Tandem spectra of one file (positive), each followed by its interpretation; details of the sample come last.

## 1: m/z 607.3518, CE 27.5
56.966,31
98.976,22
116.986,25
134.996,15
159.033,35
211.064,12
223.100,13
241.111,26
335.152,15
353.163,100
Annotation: No formula scored well. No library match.

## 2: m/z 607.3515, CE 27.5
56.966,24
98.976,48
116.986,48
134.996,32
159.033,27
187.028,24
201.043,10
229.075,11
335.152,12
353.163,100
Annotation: No formula scored well. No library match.

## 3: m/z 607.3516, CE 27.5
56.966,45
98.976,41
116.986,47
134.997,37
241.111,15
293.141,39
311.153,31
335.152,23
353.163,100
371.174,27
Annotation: No formula scored well. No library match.

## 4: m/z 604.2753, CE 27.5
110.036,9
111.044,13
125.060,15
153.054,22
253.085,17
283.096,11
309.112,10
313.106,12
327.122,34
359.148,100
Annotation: The ion is C31H42NO11+.

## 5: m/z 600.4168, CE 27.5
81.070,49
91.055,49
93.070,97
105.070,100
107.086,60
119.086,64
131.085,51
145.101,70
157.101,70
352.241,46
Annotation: Low-mass fragments fit 157.101 C12H13+, 145.101 C11H13+, 131.085 C10H11+, 119.086 C9H11+, 107.086 C8H11+, 105.070 C8H9+, 93.070 C7H9+, 91.055 C7H7+, 81.070 C6H9+. Possible markers: 91.055 (benzyl or tropylium). Candidate ion formulas, none certain: C36H59NO4P+ (score 0.08, explains 87%). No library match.

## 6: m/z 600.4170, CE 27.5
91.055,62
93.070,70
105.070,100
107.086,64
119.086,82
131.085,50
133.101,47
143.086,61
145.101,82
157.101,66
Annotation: Low-mass fragments fit 157.101 C12H13+, 145.101 C11H13+, 143.086 C11H11+, 133.101 C10H13+, 131.085 C10H11+, 119.086 C9H11+, 107.086 C8H11+, 105.070 C8H9+, 93.070 C7H9+, 91.055 C7H7+. Possible markers: 91.055 (benzyl or tropylium). Candidate ion formulas, none certain: C36H59NO4P+ (score 0.18, explains 96%). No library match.

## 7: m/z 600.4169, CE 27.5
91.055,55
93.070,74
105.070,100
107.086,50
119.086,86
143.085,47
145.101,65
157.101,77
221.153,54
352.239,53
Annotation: Low-mass fragments fit 157.101 C12H13+, 145.101 C11H13+, 143.085 C11H11+, 119.086 C9H11+, 107.086 C8H11+, 105.070 C8H9+, 93.070 C7H9+, 91.055 C7H7+. Possible markers: 91.055 (benzyl or tropylium). Candidate ion formulas, none certain: C36H59NO4P+ (score 0.16, explains 96%). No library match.

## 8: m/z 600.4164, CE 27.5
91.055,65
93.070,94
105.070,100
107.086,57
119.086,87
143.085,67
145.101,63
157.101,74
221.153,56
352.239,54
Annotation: Low-mass fragments fit 157.101 C12H13+, 145.101 C11H13+, 143.085 C11H11+, 119.086 C9H11+, 107.086 C8H11+, 105.070 C8H9+, 93.070 C7H9+, 91.055 C7H7+. Possible markers: 91.055 (benzyl or tropylium). No formula scored well. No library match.

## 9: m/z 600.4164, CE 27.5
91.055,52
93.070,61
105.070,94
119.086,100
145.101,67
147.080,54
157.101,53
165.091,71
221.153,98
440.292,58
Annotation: Low-mass fragments fit 157.101 C12H13+, 145.101 C11H13+, 119.086 C9H11+, 105.070 C8H9+, 93.070 C7H9+, 91.055 C7H7+. Possible markers: 91.055 (benzyl or tropylium). Candidate ion formulas, none certain: C36H59NO4P+ (score 0.08, explains 100%). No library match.

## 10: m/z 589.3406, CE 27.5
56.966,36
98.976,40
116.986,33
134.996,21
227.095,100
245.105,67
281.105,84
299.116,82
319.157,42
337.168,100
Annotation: No formula scored well. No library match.

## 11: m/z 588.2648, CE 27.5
91.055,9 <C7H7+>
105.070,30 <C8H9+>
118.041,10 <C8H6O+•>
133.065,32 <C9H9O+>
137.059,12 <C8H9O2+>
150.067,20 <C9H10O2+•>
165.091,24 <C10H13O2+>
167.070,15 <C9H11O3+>
193.086,93 <C11H13O3+>
211.096,100 <C11H15O4+>
Annotation: Tentatively COc1cc(C(O)C(CO)Oc2c(OC)cc(CCCO)cc2OC)ccc1OC1OC(CO)C(O)C(O)C1O or a related isomer (C27H38O13, [M+NH4]+). Likely class: Lignan glycosides. Estimated probability 0.52.

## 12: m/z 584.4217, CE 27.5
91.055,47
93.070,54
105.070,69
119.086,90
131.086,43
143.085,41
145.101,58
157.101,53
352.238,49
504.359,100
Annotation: Low-mass fragments fit 157.101 C12H13+, 145.101 C11H13+, 143.085 C11H11+, 131.086 C10H11+, 119.086 C9H11+, 105.070 C8H9+, 93.070 C7H9+, 91.055 C7H7+. Possible markers: 91.055 (benzyl or tropylium). Candidate ion formulas, none certain: C38H54N3O2+ (score 0.09, explains 100%). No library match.

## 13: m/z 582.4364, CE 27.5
67.055,82 <C5H7+>
79.055,56 <C6H7+>
81.034,79 <C5H5O+>
81.070,100 <C6H9+>
83.086,54 <C6H11+>
91.055,70 <C7H7+>
93.070,70 <C7H9+>
95.086,64 <C7H11+>
337.272,68
547.400,66 <C33H55O6+ (loss of H2O + NH3)>
Annotation: Tentative composition C33H60NO7+.

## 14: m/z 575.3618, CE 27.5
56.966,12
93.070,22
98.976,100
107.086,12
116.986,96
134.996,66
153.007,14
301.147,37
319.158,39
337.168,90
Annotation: Low-mass fragments fit 107.086 C8H11+, 93.070 C7H9+. No formula scored well. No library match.

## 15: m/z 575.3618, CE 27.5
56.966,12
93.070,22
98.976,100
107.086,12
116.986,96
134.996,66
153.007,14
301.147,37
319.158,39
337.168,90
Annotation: Low-mass fragments fit 107.086 C8H11+, 93.070 C7H9+. No formula scored well. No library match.

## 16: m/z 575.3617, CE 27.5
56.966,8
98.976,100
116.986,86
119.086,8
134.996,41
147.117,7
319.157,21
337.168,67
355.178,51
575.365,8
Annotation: Low-mass fragments fit 147.117 C11H15+, 119.086 C9H11+. No formula scored well. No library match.

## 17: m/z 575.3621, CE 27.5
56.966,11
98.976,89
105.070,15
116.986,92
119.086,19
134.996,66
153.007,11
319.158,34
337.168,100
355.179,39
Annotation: Low-mass fragments fit 119.086 C9H11+, 105.070 C8H9+. No formula scored well. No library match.

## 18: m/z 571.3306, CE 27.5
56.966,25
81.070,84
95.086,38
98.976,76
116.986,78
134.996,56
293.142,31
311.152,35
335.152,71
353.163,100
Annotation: Low-mass fragments fit 95.086 C7H11+, 81.070 C6H9+. No formula scored well. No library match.

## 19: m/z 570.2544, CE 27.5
107.049,14 <C7H7O+>
129.070,12 <C10H9+>
161.059,18 <C10H9O2+>
167.070,51 <C9H11O3+>
181.086,40 <C10H13O3+>
189.091,35 <C12H13O2+>
285.111,15
317.138,11 <C18H21O5+>
343.153,14
361.164,100
Annotation: The ion is C27H40NO12+. Likely class: 2-arylbenzofuran flavonoids. Estimated probability 1.00.

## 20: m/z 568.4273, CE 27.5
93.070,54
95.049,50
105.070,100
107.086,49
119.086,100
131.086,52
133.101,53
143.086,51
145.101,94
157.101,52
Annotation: Low-mass fragments fit 157.101 C12H13+, 145.101 C11H13+, 143.086 C11H11+, 133.101 C10H13+, 131.086 C10H11+, 119.086 C9H11+, 107.086 C8H11+, 105.070 C8H9+, 95.049 C6H7O+, 93.070 C7H9+. No formula scored well. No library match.

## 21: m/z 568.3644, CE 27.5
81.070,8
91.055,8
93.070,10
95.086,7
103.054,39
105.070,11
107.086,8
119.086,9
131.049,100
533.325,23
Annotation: Low-mass fragments fit 119.086 C9H11+, 107.086 C8H11+, 105.070 C8H9+, 103.054 C8H7+, 95.086 C7H11+, 93.070 C7H9+, 91.055 C7H7+, 81.070 C6H9+. Candidate ion formulas, none certain: C34H50NO6+ (score 0.31, explains 97%). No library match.

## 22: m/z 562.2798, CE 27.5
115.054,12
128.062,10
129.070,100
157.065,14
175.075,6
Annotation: Candidate ion formulas, none certain: C33H40NO7+ (score 0.81, explains 96%). If C33H40NO7+: fragments: 175.075 C11H11O2+, 157.065 C11H9O+, 129.070 C10H9+, 115.054 C9H7+. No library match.

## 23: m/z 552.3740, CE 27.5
69.071,46 <C5H9+>
81.070,100 <C6H9+>
93.070,37 <C7H9+>
95.086,62 <C7H11+>
107.086,39 <C8H11+>
109.101,35 <C8H13+>
147.117,35 <C11H15+>
319.263,37
337.273,41 <C19H35N3O2+•>
355.283,34
Annotation: Tentative composition C28H50N5O6+. This spectrum alone may not be enough to confirm it. Estimated probability 0.58.
Structure candidates for C28H49N5O6 [M+H]+, most likely first: 0.18 CC(C)CC(N)C(=O)N1CCCC1C(=O)NC(CC(C)C)C(=O)N1CCCC1C(=O)NC(CC(C)C)C(=O)O; 0.06 CCC(C)C(N)C(=O)N1CCCC1C(=O)NC(C(=O)N1CCCC1C(=O)NC(C(=O)O)C(C)CC)C(C)CC (in silico); 0.76 something else

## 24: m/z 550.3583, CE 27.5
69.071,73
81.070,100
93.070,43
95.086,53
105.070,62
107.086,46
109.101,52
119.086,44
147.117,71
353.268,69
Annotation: Candidate ion formulas, none certain: C27H52NO10+ (score 0.65, explains 85%). If C27H52NO10+: fragment formulas: 147.117 C11H15+, 119.086 C9H11+, 109.101 C8H13+, 107.086 C8H11+, 105.070 C8H9+, 95.086 C7H11+, 93.070 C7H9+, 81.070 C6H9+, 69.071 C5H9+. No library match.

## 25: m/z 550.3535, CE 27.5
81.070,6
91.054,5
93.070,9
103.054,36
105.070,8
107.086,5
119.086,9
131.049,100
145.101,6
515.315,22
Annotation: Candidate ion formulas, none certain: C34H48NO5+ (score 0.52, explains 93%). If C34H48NO5+: peaks explained: 515.315 C34H43O4+, 145.101 C11H13+, 131.049 C9H7O+, 119.086 C9H11+, 107.086 C8H11+, 105.070 C8H9+, 103.054 C8H7+, 93.070 C7H9+, 91.054 C7H7+, 81.070 C6H9+. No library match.

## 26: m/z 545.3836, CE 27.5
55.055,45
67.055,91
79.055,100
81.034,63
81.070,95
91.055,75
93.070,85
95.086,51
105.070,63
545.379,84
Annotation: Low-mass fragments fit 105.070 C8H9+, 95.086 C7H11+, 93.070 C7H9+, 91.055 C7H7+, 81.070 C6H9+, 81.034 C5H5O+, 79.055 C6H7+. Possible markers: 91.055 (benzyl or tropylium). No formula scored well. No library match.

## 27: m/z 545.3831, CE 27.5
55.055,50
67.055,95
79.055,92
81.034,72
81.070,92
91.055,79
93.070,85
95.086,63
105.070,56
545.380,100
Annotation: Low-mass fragments fit 105.070 C8H9+, 95.086 C7H11+, 93.070 C7H9+, 91.055 C7H7+, 81.070 C6H9+, 81.034 C5H5O+, 79.055 C6H7+. Possible markers: 91.055 (benzyl or tropylium). No formula scored well. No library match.

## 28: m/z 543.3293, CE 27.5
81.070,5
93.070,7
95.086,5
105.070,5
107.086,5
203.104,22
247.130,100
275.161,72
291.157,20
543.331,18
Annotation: Low-mass fragments fit 107.086 C8H11+, 105.070 C8H9+, 93.070 C7H9+, 81.070 C6H9+. Candidate ion formulas, none certain: C30H48NaO7+ (score 0.25, explains 91%). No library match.

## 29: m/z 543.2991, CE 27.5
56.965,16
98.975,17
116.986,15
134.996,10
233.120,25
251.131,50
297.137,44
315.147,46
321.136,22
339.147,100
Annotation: No formula scored well. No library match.

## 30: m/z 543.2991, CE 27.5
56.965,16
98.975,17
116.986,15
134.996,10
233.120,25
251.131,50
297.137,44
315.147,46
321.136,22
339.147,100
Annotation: No formula scored well. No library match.

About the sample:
Source given for the study: Illicium henryi
Instrument: Q Exactive
Project: Reference metabolome of Illicium henryi, several tissues, redundant spectra removed
